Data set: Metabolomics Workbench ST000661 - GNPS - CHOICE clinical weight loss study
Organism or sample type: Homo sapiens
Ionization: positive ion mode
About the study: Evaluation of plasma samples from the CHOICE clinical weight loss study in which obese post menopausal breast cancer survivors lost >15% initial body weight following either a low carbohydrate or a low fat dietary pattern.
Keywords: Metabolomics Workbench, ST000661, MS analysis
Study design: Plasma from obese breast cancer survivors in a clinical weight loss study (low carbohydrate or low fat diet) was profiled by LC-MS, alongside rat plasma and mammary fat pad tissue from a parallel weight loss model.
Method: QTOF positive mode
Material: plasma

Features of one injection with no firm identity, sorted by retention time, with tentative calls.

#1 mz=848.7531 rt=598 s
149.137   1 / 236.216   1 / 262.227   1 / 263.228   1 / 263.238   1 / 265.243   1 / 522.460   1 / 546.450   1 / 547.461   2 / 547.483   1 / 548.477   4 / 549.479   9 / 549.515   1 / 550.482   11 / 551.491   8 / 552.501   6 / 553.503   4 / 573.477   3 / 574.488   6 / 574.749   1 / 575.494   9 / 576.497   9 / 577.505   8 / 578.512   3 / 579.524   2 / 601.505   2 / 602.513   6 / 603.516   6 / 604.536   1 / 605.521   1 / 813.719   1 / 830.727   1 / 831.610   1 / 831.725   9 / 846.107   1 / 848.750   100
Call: Neutral losses: NH3 to 831.725, H2O + NH3 to 813.719.

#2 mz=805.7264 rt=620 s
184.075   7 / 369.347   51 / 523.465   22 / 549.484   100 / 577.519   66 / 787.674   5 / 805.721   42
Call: Composition C51H97O6+; not identified further. Another ion of the same compound would help confirm this.

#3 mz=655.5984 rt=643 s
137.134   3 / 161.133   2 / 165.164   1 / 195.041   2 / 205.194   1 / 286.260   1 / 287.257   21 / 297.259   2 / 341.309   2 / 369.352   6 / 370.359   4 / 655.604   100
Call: Small ions: 165.164 C12H21+, 161.133 C12H17+. Candidate ion formulas, none certain: C44H79O3+ (68% of fragment height).

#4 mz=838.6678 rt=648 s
119.092   2 / 145.098   1 / 159.114   1 / 173.134   1 / 177.169   1 / 184.077   3 [C12H10NO+] / 197.135   1 / 213.165   2 / 269.222   1 / 305.229   1 / 331.243   3 [C25H31+] / 442.359   13 / 521.261   2 / 534.409   4 [C32H57NO3P+] / 534.432   2 / 746.607   15 [C42H85NO7P+ (C7H8 lost)] / 761.498   3 / 761.514   7 / 773.552   7 / 791.547   2 / 838.656   100
Call: Tentative composition C49H93NO7P+.

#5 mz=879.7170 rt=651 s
253.254   12 [C17H33O+] / 327.289   5 [C20H39O3+] / 451.353   5 [C29H48NaO2+] / 552.502   4 / 565.514   3 / 577.514   19 [C35H70NaO4+] / 577.714   8 / 578.525   33 / 579.037   2 / 579.534   100 / 580.541   49 / 580.760   3 / 580.918   3 / 581.131   3 / 593.537   2 / 593.556   2 / 605.549   16 / 606.554   35 / 607.574   3 / 608.575   2
Call: Tentative composition C58H96NaO4+. Another ion of the same compound would help confirm this.

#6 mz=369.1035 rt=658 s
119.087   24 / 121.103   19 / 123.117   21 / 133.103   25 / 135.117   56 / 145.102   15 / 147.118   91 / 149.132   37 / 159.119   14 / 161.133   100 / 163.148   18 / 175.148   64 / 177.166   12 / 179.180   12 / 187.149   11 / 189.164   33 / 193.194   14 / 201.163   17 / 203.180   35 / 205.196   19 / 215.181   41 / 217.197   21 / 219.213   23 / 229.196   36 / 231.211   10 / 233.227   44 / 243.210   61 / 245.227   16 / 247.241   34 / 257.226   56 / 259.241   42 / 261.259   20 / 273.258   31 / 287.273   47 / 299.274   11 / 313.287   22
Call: Small ions: 163.148 C12H19+, 161.133 C12H17+, 149.132 C11H17+, 147.118 C11H15+, 145.102 C11H13+, 135.117 C10H15+, 123.117 C9H15+.

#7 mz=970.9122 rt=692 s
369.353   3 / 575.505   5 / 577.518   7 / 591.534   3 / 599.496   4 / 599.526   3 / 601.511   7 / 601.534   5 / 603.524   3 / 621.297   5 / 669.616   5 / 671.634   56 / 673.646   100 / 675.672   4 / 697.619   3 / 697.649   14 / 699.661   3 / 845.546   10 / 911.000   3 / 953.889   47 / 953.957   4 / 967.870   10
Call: Neutral losses: NH3 to 953.889. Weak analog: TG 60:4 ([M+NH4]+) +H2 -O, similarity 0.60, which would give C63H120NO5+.

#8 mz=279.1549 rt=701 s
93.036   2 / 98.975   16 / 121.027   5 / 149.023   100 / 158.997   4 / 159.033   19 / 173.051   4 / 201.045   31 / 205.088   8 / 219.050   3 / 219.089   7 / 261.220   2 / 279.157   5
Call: Probably not a sample metabolite as such: calcium adduct ion, CaC10H27N2O4+.

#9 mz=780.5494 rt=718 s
146.983   1 [C2H5NaO4P+] / 184.072   3 / 575.503   3 / 597.485   10 / 721.479   15 [C39H71NaO8P+ (C3H9N lost)] / 744.453   3 / 745.620   3 / 763.648   1 / 778.040   1 / 780.549   100 [C42H80NNaO8P+ (precursor)]
Call: Tentative composition C42H80NNaO8P+. This spectrum alone may not be enough to confirm it.

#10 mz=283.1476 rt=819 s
96.952   11 / 114.962   100 [H4O3PS+] / 116.968   8 / 171.023   26 / 180.977   4 / 195.037   12 / 223.972   7 / 227.088   16 [C8H20O3PS+ (C4H8 lost)] / 241.118   5 / 265.001   14 / 283.150   18 [C12H28O3PS+ (precursor)]
Call: Tentative composition C12H28O3PS+. This scan alone may not settle the call.
Possible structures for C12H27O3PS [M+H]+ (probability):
0.06 CCCCOP(=S)(OCCCC)OCCCC
0.06 1-[butoxy(butylsulfanyl)phosphoryl]oxybutane, CCCCOP(=O)(OCCCC)SCCCC
0.03 CC(C)COP(=O)(OCC(C)C)SCC(C)C
0.85 none of these
